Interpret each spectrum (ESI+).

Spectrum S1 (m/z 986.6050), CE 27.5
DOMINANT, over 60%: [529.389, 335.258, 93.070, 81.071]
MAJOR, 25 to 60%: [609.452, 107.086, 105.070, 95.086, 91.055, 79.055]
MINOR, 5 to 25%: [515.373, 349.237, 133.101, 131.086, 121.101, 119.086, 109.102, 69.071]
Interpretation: Fragments with one fitting formula: 133.101 C10H13+, 131.086 C10H11+, 121.101 C9H13+, 119.086 C9H11+, 109.102 C8H13+, 107.086 C8H11+, 105.070 C8H9+, 95.086 C7H11+, 93.070 C7H9+, 91.055 C7H7+, 81.071 C6H9+, 79.055 C6H7+.

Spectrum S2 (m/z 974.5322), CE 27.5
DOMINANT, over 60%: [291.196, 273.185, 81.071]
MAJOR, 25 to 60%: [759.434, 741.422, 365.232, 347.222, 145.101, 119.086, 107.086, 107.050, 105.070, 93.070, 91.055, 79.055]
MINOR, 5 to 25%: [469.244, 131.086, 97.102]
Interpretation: Tentative composition C48H80NO19+.
Assigned peaks: 79.055 C6H7+; 81.071 C6H9+; 91.055 C7H7+; 93.070 C7H9+; 97.102 C7H13+; 105.070 C8H9+; 107.050 C7H7O+; 107.086 C8H11+; 119.086 C9H11+; 131.086 C10H11+; 145.101 C11H13+; 273.185 C18H25O2+; 291.196 C18H27O3+; 347.222 C21H31O4+; 365.232 C21H33O5+; 469.244 C24H37O9+

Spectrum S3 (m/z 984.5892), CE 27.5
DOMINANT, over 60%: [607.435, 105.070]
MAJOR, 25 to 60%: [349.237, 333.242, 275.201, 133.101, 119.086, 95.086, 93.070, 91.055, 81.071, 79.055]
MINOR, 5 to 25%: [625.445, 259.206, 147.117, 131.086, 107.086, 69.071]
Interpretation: Fragments with one fitting formula: 147.117 C11H15+, 133.101 C10H13+, 131.086 C10H11+, 119.086 C9H11+, 107.086 C8H11+, 105.070 C8H9+, 95.086 C7H11+, 93.070 C7H9+, 91.055 C7H7+, 81.071 C6H9+, 79.055 C6H7+.

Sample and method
Source given for the study: Begonia cucullata
Acquired on: Q Exactive
Title: Reference metabolome of Begonia cucullata, several tissues, redundant spectra removed
